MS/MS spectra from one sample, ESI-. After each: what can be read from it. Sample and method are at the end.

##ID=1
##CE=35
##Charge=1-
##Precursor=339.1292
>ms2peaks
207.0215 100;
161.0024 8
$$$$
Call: The ion is C13H23O10-. This scan alone may not settle the call. Some main peaks are unassigned, so the spectrum may be mixed. Elutes at 24.5 min.

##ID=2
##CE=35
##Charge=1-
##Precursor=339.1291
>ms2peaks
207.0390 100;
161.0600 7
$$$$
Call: The ion is C13H23O10-. This scan alone may not settle the call. Some main peaks are unassigned, so the spectrum may be mixed. Elutes at 25.1 min.

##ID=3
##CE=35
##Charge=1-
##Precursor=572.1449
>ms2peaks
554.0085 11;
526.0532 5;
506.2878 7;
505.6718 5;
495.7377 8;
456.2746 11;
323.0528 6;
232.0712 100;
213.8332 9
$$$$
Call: Ranked ion formulas (unconfirmed): C24H32NO11P2- (38% of fragment height). Elutes at 25.0 min.

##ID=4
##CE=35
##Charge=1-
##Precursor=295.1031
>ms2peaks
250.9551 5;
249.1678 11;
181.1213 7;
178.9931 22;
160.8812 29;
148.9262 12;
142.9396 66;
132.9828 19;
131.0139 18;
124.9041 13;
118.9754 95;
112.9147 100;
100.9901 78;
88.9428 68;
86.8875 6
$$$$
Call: The ion is C11H19O9-. This scan alone may not settle the call. Some main peaks are unassigned, so the spectrum may be mixed. Elutes at 25.2 min.

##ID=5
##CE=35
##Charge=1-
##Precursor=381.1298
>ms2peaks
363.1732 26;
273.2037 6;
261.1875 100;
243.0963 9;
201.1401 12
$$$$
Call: The ion is C17H21N2O8-. This scan alone may not settle the call. Some main peaks are unassigned, so the spectrum may be mixed. Elutes at 25.4 min.

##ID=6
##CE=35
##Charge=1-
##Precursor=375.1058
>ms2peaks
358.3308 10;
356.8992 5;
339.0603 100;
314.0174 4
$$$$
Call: The ion is C13H24ClO10-. Another ion of the same compound would help confirm this. Some main peaks are unassigned, so the spectrum may be mixed. Elutes at 24.9 min.

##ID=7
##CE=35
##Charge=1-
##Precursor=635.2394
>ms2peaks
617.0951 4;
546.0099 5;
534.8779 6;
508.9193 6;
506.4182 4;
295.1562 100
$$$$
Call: Ranked ion formulas (unconfirmed): C37H35N2O8- (30% of fragment height). Elutes at 25.0 min.

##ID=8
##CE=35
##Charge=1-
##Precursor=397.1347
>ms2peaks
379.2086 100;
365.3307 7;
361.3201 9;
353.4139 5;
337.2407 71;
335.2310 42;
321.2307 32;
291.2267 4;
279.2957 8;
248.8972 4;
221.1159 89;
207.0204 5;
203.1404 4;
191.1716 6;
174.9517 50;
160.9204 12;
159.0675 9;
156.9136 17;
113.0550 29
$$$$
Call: The ion is C15H25O12-. This scan alone may not settle the call. Some main peaks are unassigned, so the spectrum may be mixed. Elutes at 25.1 min.

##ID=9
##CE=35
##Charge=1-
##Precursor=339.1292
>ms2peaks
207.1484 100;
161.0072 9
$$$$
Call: The ion is C13H23O10-. This scan alone may not settle the call. Some main peaks are unassigned, so the spectrum may be mixed. Elutes at 24.6 min.

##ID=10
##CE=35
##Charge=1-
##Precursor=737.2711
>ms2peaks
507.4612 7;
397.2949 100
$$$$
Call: Ranked ion formulas (unconfirmed): C41H41N2O11- (53% of fragment height). Elutes at 25.5 min.

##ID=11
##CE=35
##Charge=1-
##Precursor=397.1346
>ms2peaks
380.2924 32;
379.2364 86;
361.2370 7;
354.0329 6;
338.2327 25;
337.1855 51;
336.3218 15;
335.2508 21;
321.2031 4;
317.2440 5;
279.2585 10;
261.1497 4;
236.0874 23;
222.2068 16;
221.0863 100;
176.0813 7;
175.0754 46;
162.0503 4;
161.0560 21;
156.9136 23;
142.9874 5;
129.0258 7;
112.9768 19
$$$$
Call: The ion is C15H25O12-. This scan alone may not settle the call. Some main peaks are unassigned, so the spectrum may be mixed. Elutes at 25.2 min.

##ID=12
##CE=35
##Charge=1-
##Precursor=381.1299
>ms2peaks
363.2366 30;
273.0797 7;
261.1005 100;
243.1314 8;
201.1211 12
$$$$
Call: The ion is C17H21N2O8-. This scan alone may not settle the call. (p = 0.93). Elutes at 25.4 min.
Peaks:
261.1005: C14H15NO4-•

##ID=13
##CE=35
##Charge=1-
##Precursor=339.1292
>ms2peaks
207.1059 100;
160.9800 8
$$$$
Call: The ion is C13H23O10-. This scan alone may not settle the call. Some main peaks are unassigned, so the spectrum may be mixed. Elutes at 25.2 min.

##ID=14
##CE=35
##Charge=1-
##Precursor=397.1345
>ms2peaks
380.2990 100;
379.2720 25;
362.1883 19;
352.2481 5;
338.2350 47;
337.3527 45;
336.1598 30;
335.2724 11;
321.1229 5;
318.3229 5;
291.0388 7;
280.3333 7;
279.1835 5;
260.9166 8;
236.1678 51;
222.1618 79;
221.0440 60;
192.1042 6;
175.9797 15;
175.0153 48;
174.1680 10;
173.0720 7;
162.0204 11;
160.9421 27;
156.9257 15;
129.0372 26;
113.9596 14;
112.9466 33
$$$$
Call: The ion is C15H25O12-. This scan alone may not settle the call. Some main peaks are unassigned, so the spectrum may be mixed. Elutes at 25.3 min.

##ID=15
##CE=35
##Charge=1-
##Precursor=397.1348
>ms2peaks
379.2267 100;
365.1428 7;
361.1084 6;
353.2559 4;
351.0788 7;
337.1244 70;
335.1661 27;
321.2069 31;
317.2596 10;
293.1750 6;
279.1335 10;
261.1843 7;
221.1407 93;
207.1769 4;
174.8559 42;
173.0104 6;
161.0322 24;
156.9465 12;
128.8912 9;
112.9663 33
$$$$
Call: The ion is C15H25O12-. This scan alone may not settle the call. Some main peaks are unassigned, so the spectrum may be mixed. Elutes at 25.1 min.

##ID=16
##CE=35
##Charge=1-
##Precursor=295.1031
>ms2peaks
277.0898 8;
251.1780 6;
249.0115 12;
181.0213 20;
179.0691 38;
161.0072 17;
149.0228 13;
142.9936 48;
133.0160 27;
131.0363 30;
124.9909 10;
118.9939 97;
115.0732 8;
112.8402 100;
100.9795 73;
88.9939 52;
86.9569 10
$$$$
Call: The ion is C11H19O9-. This scan alone may not settle the call. Some main peaks are unassigned, so the spectrum may be mixed. Elutes at 25.2 min.

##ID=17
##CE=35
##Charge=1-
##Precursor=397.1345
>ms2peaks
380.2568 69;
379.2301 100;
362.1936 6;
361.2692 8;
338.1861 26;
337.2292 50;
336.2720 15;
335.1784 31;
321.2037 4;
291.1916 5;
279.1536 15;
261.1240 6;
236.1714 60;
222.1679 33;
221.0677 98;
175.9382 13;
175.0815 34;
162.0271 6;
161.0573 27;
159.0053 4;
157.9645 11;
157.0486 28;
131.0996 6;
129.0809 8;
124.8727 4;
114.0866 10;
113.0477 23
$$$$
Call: Best ion formula, uncertain: C15H25O12-. Some main peaks are unassigned, so the spectrum may be mixed. Elutes at 25.2 min.

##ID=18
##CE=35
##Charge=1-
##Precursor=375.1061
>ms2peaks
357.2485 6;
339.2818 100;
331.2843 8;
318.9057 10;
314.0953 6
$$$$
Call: Best ion formula, uncertain: C13H24ClO10-. Another ion of the same compound would help confirm this. Some main peaks are unassigned, so the spectrum may be mixed. Elutes at 25.0 min.

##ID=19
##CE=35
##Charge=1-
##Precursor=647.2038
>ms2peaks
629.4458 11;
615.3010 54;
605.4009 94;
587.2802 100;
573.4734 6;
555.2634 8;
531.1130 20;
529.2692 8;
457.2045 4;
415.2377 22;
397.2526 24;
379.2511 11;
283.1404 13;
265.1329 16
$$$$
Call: Best ion formula, uncertain: C24H39O20-. This scan alone may not settle the call. Some main peaks are unassigned, so the spectrum may be mixed. Elutes at 24.7 min.

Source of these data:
Listed for the study as a whole: Petroselinum crispum, blank sample
Instrument: LTQ-FT (Thermo Fisher Scientific)
Sample: organism: Petroselinum crispum; tissue: root; treatment: cultivation shelf grown, 34S labeled; cultivar: Paramount
Data set: LC-MS analysis of parsley
Accession: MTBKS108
